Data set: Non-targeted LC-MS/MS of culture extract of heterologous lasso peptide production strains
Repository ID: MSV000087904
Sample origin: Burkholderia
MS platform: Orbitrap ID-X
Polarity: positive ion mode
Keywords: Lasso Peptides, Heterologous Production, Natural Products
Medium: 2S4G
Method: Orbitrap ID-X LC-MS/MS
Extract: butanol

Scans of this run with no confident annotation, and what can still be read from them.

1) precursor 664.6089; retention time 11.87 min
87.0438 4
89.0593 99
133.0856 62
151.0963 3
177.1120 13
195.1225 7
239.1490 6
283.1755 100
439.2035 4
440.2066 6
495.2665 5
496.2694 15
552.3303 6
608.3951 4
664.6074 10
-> Ion formula probably C38H82NO7+. Confidence 0.63.
Chance of each structure for C38H78O7 [M+NH4]+: 0.13 CCCCCCCCCCCCCOCCOCCOCCOCCOCCOCCOCCCCCCCCCCCCC; 0.06 CCCCCCCCCCCCCCCCCCCCCCCCCCOCCOCCOCCOCCOCCOCCO (in silico); 0.81 none of these
Fragment ions: m/z 195.1225 C8H19O5+; m/z 239.1490 C10H23O6+; m/z 283.1755 C12H27O7+; m/z 664.6074 C38H82NO7+ (precursor)

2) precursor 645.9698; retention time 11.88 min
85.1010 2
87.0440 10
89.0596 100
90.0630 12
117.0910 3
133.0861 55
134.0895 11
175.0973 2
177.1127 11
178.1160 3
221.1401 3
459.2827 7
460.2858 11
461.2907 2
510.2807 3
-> Low-mass fragments fit 133.0861 C6H13O3+, 89.0596 C4H9O2+, 87.0440 C4H7O2+. Ranked ion formulas (unconfirmed): C14H18NO24P2+, score 0.09. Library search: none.

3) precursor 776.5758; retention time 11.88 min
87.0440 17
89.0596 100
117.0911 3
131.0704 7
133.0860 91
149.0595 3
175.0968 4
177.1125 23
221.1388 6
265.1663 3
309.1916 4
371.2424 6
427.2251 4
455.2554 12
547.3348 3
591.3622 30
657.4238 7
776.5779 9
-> Ion formula probably C38H82NO14+. Class: Organooxygen compounds. Confidence 0.50.
Chance of each structure for C38H78O14 [M+NH4]+: 0.42 CCCCCCCCCCCCOCCOCCOCCOCCOCCOCCOCCOCCOCCOCCOCCOCCOCCO; 0.58 none of these
Fragment ions: m/z 87.0440 C4H7O2+; m/z 89.0596 C4H9O2+; m/z 131.0704 C6H11O3+; m/z 133.0860 C6H13O3+; m/z 177.1125 C8H17O4+; m/z 221.1388 C10H21O5+; m/z 309.1916 C14H29O7+; m/z 371.2424 C20H35O6+; m/z 776.5779 C38H82NO14+ (precursor)

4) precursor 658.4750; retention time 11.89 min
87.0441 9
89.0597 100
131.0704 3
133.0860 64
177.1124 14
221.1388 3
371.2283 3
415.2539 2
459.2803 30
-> Ion formula probably C32H68NO12+. The call may need more than this one scan. Confidence 0.59.
Fragment ions: m/z 87.0441 C4H7O2+; m/z 89.0597 C4H9O2+; m/z 133.0860 C6H13O3+; m/z 177.1124 C8H17O4+; m/z 459.2803 C20H43O11+ (loss of C12H25NO)

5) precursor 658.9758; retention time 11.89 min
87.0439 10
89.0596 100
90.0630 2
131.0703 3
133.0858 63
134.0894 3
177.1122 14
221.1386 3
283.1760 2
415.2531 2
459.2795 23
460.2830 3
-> Low-mass fragments fit 133.0858 C6H13O3+, 89.0596 C4H9O2+, 87.0439 C4H7O2+. No formula scored well. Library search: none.

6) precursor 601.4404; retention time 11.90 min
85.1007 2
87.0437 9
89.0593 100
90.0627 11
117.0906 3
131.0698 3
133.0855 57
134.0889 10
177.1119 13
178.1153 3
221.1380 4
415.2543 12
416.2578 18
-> Low-mass fragments fit 89.0593 C4H9O2+, 87.0437 C4H7O2+. No formula scored well. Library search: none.

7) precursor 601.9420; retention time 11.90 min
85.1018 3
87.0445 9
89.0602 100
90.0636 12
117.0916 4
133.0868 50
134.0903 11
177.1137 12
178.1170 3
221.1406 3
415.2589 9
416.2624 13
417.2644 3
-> Low-mass fragments fit 89.0602 C4H9O2+, 87.0445 C4H7O2+. No formula scored well. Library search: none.

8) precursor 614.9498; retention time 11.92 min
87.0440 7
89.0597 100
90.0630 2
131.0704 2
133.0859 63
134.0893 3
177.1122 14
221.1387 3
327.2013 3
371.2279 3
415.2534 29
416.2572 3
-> Low-mass fragments fit 133.0859 C6H13O3+, 89.0597 C4H9O2+, 87.0440 C4H7O2+. No formula scored well. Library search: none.

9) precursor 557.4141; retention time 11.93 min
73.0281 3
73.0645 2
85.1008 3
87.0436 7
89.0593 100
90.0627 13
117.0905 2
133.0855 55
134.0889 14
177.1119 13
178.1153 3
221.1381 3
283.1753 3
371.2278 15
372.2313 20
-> Low-mass fragments fit 89.0593 C4H9O2+, 87.0436 C4H7O2+. No formula scored well. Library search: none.

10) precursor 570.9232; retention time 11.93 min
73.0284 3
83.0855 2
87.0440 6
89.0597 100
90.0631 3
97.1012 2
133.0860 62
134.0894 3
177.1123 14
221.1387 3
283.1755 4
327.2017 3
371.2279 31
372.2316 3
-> Low-mass fragments fit 133.0860 C6H13O3+, 89.0597 C4H9O2+, 87.0440 C4H7O2+. No formula scored well. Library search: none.

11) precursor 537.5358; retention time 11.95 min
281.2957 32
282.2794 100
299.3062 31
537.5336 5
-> [M+H]+ of C34H68N2O2; probably N-[2-(hexadecanoylamino)ethyl]hexadecanamide, CCCCCCCCCCCCCCCC(=O)NCCNC(=O)CCCCCCCCCCCCCCC or a near isomer. Class: Fatty Acyls. Confidence 0.73.
Chance of each structure for C34H68N2O2 [M+H]+: 0.73 N-[2-(hexadecanoylamino)ethyl]hexadecanamide, CCCCCCCCCCCCCCCC(=O)NCCNC(=O)CCCCCCCCCCCCCCC; 0.04 2-hexyl-N-[2-(2-hexyldecanoylamino)ethyl]decanamide, CCCCCCCCC(CCCCCC)C(=O)NCCNC(=O)C(CCCCCC)CCCCCCCC; 0.23 none of these
Fragment ions: m/z 281.2957 C18H37N2+; m/z 282.2794 C18H36NO+; m/z 299.3062 C18H39N2O+; m/z 537.5336 C34H69N2O2+ (precursor)

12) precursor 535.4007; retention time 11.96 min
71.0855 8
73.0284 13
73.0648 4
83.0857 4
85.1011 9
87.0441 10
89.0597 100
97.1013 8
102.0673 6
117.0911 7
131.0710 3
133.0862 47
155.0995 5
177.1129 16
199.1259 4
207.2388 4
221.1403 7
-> Low-mass fragments fit 133.0862 C6H13O3+, 117.0911 C6H13O2+, 97.1013 C7H13+, 89.0597 C4H9O2+, 87.0441 C4H7O2+, 85.1011 C6H13+, 73.0284 C3H5O2+, 71.0855 C5H11+. No formula scored well. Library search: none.

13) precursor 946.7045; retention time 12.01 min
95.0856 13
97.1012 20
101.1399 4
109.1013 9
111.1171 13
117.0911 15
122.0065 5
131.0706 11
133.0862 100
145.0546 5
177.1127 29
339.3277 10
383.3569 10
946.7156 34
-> Low-mass fragments fit 133.0862 C6H13O3+, 131.0706 C6H11O3+, 117.0911 C6H13O2+, 111.1171 C8H15+, 109.1013 C8H13+, 97.1012 C7H13+, 95.0856 C7H11+. No formula scored well. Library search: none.

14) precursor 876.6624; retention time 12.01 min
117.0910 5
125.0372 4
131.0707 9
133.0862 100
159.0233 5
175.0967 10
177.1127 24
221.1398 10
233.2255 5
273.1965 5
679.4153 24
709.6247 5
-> Ion C44H94NO15+, likely [M+NH4]+ of C44H90O15; structure open. Confidence 0.80.
Chance of each structure for C44H90O15 [M+NH4]+: 0.48 CCCCCCCCCCCCCCCCOCCOCCOCCOCCOCCOCCOCCOCCOCCOCCOCCOCCOCCOCCO; 0.52 none of these
Fragment ions: m/z 117.0910 C6H13O2+; m/z 131.0707 C6H11O3+; m/z 133.0862 C6H13O3+; m/z 175.0967 C8H15O4+; m/z 177.1127 C8H17O4+

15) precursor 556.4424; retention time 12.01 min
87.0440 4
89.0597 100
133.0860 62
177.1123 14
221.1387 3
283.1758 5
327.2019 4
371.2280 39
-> [M+NH4]+ of C28H58O9; probably Octaethylene glycol monododecyl ether, CCCCCCCCCCCCOCCOCCOCCOCCOCCOCCOCCOCCO or a near isomer. Confidence 0.71.
Chance of each structure for C28H58O9 [M+NH4]+: 0.71 Octaethylene glycol monododecyl ether, CCCCCCCCCCCCOCCOCCOCCOCCOCCOCCOCCOCCO; 0.29 none of these
Fragment ions: m/z 87.0440 C4H7O2+; m/z 89.0597 C4H9O2+; m/z 133.0860 C6H13O3+; m/z 177.1123 C8H17O4+; m/z 283.1758 C12H27O7+; m/z 327.2019 C14H31O8+; m/z 371.2280 C16H35O9+ (loss of C12H27N)

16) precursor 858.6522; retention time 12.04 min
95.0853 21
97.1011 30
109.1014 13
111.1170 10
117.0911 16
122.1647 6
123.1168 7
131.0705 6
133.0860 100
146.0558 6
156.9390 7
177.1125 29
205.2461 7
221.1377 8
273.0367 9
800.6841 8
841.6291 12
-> Ion formula probably C44H92NO14+. This ion alone may not settle the call. Confidence 0.75.
Fragment ions: m/z 95.0853 C7H11+; m/z 97.1011 C7H13+; m/z 109.1014 C8H13+; m/z 111.1170 C8H15+; m/z 117.0911 C6H13O2+; m/z 123.1168 C9H15+; m/z 131.0705 C6H11O3+; m/z 133.0860 C6H13O3+; m/z 177.1125 C8H17O4+; m/z 221.1377 C10H21O5+

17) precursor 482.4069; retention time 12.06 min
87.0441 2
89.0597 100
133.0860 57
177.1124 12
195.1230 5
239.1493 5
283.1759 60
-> Ion C25H56NO7+, likely [M+NH4]+ of C25H52O7; structure open. Class: Organooxygen compounds. Confidence 0.89.
Chance of each structure for C25H52O7 [M+NH4]+: 0.27 CCCCCCCCCCCCCOCCOCCOCCOCCOCCOCCO; 0.08 CCCCCCCCCCCC(C)OCCOCCOCCOCCOCCOCCO (in silico); 0.65 none of these
Fragment ions: m/z 195.1230 C8H19O5+; m/z 239.1493 C10H23O6+; m/z 283.1759 C12H27O7+ (loss of C13H29N)

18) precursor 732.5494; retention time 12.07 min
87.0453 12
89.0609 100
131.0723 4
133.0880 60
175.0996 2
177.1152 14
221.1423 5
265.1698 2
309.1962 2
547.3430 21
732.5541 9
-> Ion formula probably C36H78NO13+. A better scan would help confirm this.

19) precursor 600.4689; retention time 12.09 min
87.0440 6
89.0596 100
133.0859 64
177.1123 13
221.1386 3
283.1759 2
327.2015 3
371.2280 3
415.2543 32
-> [M+NH4]+ of C30H62O10; probably Polidocanol, CCCCCCCCCCCCOCCOCCOCCOCCOCCOCCOCCOCCOCCO or a near isomer. Confidence 0.86.
Chance of each structure for C30H62O10 [M+NH4]+: 0.86 Polidocanol, CCCCCCCCCCCCOCCOCCOCCOCCOCCOCCOCCOCCOCCO; 0.14 none of these
Fragment ions: m/z 87.0440 C4H7O2+; m/z 89.0596 C4H9O2+; m/z 133.0859 C6H13O3+; m/z 177.1123 C8H17O4+; m/z 415.2543 C18H39O10+ (loss of C12H27N)

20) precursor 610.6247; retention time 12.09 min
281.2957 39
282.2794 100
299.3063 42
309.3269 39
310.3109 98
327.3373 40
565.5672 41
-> Mass differences fit C2H7N to 565.5672. Ranked ion formulas (unconfirmed): C38H80N3O2+, score 0.80. If right, neutral C38H79N3O2, [M+H]+. If C38H80N3O2+: main product ions: 565.5672 C36H73N2O2+, 327.3373 C20H43N2O+, 310.3109 C20H40NO+, 309.3269 C20H41N2+, 299.3063 C18H39N2O+, 282.2794 C18H36NO+, 281.2957 C18H37N2+. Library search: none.

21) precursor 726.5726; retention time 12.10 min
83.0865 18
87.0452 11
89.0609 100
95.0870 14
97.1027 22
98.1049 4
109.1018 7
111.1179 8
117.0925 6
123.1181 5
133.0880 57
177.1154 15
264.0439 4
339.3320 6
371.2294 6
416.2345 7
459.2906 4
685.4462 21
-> The ion is C38H80NO11+. A better scan would help confirm this.

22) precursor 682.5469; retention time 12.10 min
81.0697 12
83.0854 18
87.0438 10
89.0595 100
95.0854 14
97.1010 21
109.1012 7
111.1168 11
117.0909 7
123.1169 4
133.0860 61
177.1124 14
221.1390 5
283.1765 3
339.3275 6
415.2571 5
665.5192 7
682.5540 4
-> [M+NH4]+ of C36H72O10; a weak lead is CCCCCCCCC=CCCCCCCCCOCCOCCOCCOCCOCCOCCOCCOCCOCCO or something close to it. Confidence 0.60.
Chance of each structure for C36H72O10 [M+NH4]+: 0.60 CCCCCCCCC=CCCCCCCCCOCCOCCOCCOCCOCCOCCOCCOCCOCCO; 0.40 none of these
Fragment ions: m/z 81.0697 C6H9+; m/z 83.0854 C6H11+; m/z 87.0438 C4H7O2+; m/z 95.0854 C7H11+; m/z 97.1010 C7H13+; m/z 109.1012 C8H13+; m/z 111.1168 C8H15+; m/z 117.0909 C6H13O2+; m/z 665.5192 C36H73O10+ (loss of NH3); m/z 682.5540 C36H76NO10+ (precursor)

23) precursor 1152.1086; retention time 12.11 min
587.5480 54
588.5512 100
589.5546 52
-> The ion is C72H144N4NaO4+. This ion alone may not settle the call. Some main peaks are unassigned, so the spectrum may be mixed.

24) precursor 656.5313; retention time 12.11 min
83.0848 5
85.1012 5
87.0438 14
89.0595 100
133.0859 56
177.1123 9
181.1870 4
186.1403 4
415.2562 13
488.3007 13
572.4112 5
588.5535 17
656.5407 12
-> Ion C34H74NO10+, likely [M+NH4]+ of C34H70O10; structure open. Confidence 0.78.
Chance of each structure for C34H70O10 [M+NH4]+: 0.24 CCCCCCCCCCCCCCCCOCCOCCOCCOCCOCCOCCOCCOCCOCCO; 0.76 none of these
Fragment ions: m/z 83.0848 C6H11+; m/z 85.1012 C6H13+; m/z 87.0438 C4H7O2+

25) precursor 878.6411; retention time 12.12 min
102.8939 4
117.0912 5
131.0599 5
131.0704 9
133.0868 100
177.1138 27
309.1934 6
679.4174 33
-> Low-mass fragments fit 131.0704 C6H11O3+, 117.0912 C6H13O2+. No formula scored well. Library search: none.
